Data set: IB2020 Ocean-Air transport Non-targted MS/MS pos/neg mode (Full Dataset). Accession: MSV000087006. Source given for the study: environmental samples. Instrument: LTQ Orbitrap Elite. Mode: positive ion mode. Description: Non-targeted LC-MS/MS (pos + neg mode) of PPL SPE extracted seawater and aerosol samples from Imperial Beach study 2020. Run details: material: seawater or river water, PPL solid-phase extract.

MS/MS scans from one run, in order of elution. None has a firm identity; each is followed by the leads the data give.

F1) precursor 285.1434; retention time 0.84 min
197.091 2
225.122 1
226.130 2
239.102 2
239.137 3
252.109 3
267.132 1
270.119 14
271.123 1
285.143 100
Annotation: [M+H]+ of C13H20N2O5, probably Palythene, CC=CNC1=C(OC)C(=NCC(=O)O)CC(O)(CO)C1.
Chance of each structure for C13H20N2O5 [M+H]+: 0.74 Palythene, CC=CNC1=C(OC)C(=NCC(=O)O)CC(O)(CO)C1; 0.26 not listed
Peak assignments: 285.143 C13H21N2O5+ (precursor); 270.119 C12H18N2O5+•; 267.132 C13H19N2O4+; 252.109 C12H16N2O4+•; 239.137 C12H19N2O3+; 239.102 C11H15N2O4+; 226.130 C11H18N2O3+•; 225.122 C11H17N2O3+; 197.091 C9H13N2O3+

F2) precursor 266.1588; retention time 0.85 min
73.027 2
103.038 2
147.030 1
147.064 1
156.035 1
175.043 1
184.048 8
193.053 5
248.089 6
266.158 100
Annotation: Best ion formula, uncertain: C11H24NO6+. Another ion of the same compound would help confirm this.

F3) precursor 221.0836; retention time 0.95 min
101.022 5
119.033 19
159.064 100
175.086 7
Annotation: Best ion formula, uncertain: C9H17O4S+.
Chance of each structure for C9H17O4S [M]+: 0.10 COC(=O)CC(=O)OCCC[S+](C)C (in silico); 0.03 C[S+](C)CCCOC(=O)CCC(=O)O (in silico); 0.87 not listed
Peak assignments: 159.064 C7H11O4+; 119.033 C4H7O4+; 101.022 C4H5O3+

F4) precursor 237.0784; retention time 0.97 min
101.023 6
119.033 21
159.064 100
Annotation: Candidate ion formulas, none certain: C9H17O5S+ (85% of fragment height). Top candidate: [M+H]+ of C9H16O5S. Under C9H17O5S+: fragment formulas: 159.064 C7H11O4+, 119.033 C4H7O4+, 101.023 C4H5O3+. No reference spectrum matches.

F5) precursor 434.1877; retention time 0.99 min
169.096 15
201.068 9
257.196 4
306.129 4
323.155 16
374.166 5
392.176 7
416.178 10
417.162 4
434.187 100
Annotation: Ion C17H32N5O4S2+, likely [M+H]+ of C17H31N5O4S2; structure open. A better scan would help confirm this.
Peak assignments: 434.187 C17H32N5O4S2+ (precursor); 392.176 C15H30N5O3S2+; 374.166 C15H28N5O2S2+; 323.155 C12H27N4O2S2+; 306.129 C12H24N3O2S2+; 257.196 C12H25N4O2+; 169.096 C8H13N2O2+

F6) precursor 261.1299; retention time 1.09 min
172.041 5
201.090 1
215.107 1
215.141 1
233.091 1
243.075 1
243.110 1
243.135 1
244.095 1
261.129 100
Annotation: Composition C10H22NaO6+; not identified further. Another ion of the same compound would help confirm this.

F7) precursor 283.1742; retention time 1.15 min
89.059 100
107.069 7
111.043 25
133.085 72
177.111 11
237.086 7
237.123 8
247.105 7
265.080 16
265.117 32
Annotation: By mass alone: 133.085 C6H13O3+, 107.069 C4H11O3+, 89.059 C4H9O2+. Often a marker: 133.085 (polyethylene glycol unit), 89.059 (polyethylene glycol unit); isomers are possible. No confident formula. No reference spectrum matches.

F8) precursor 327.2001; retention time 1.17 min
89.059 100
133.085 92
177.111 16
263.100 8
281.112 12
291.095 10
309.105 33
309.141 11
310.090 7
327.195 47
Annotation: heptaethylene glycol, OCCOCCOCCOCCOCCOCCOCCO; C14H30O8, [M+H]+. No standard was run. Likely class: Organooxygen compounds. A better scan would help confirm this.
Chance of each structure for C14H30O8 [M+H]+: 0.92 heptaethylene glycol, OCCOCCOCCOCCOCCOCCOCCO; 0.08 not listed
Peak assignments: 327.195 C14H31O8+ (precursor); 177.111 C8H17O4+; 133.085 C6H13O3+; 89.059 C4H9O2+
